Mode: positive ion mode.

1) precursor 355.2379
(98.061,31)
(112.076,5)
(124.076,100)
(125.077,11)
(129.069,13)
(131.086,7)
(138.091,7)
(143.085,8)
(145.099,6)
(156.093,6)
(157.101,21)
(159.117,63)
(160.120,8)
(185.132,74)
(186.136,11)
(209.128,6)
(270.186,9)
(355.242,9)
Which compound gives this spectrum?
Ion formula probably C22H31N2O2+. Estimated probability 0.77. Retention time: 5.1 min.
Peak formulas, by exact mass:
- 98.061: C5H8NO+
- 112.076: C6H10NO+
- 124.076: C7H10NO+
- 129.069: C10H9+
- 131.086: C10H11+
- 138.091: C8H12NO+
- 143.085: C11H11+
- 157.101: C12H13+ (C10H18N2O2 lost)
- 159.117: C12H15+ (C10H16N2O2 lost)
- 185.132: C14H17+ (C8H14N2O2 lost)
- 209.128: C11H17N2O2+ (C11H14 lost)
- 270.186: C18H24NO+ (C4H7NO lost)
- 355.242: C22H31N2O2+ (precursor)

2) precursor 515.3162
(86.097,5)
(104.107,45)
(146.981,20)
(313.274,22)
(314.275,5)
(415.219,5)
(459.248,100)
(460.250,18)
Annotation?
Low-mass fragments fit 104.107 C5H14NO+, 86.097 C5H12N+. Possible markers: 104.107 (choline). Retention time: 6.4 min.

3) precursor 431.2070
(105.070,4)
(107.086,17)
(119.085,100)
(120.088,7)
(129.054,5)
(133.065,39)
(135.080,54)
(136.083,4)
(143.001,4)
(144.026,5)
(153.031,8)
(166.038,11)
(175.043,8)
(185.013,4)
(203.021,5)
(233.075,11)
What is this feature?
Ion C24H31O7+, likely [M+H]+ of C24H30O7; structure open. Estimated probability 0.85. Retention time: 5.7 min.
Peak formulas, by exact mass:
- 105.070: C8H9+
- 107.086: C8H11+
- 119.085: C9H11+
- 129.054: C6H9O3+
- 133.065: C9H9O+
- 135.080: C9H11O+

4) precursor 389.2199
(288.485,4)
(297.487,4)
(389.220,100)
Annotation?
Ion formula probably C23H30N2NaO2+. This scan alone may not settle the call. Retention time: 5.4 min.

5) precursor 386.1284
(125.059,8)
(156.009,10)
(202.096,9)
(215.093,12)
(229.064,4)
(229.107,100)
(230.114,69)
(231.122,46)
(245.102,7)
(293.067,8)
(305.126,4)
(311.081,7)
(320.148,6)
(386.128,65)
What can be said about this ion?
Ion C18H20N5O3S+, likely [M+H]+ of C18H19N5O3S; structure open. Retention time: 5.3 min.

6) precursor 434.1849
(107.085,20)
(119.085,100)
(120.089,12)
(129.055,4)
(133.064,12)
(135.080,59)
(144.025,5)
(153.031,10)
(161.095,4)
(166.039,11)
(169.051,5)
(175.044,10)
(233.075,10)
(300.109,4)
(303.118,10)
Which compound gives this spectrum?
Low-mass fragments fit 119.085 C9H11+, 107.085 C8H11+. Retention time: 5.7 min.

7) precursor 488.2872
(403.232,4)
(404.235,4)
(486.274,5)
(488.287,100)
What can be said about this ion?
Ion formula probably C28H39N3NaO3+. This scan alone may not settle the call. Retention time: 5.0 min.

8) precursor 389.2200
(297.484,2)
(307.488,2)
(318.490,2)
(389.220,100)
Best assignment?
Ion formula probably C21H25N8+. This scan alone may not settle the call. Retention time: 5.4 min.

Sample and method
Organism: Mus musculus
Instrument: impact
Preparation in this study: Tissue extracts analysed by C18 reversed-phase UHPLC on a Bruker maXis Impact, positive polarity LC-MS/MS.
Sample: treatment: GBS colonization; material: vagina; method: C18 RP-UHPLC positive maXis Impact
Accession: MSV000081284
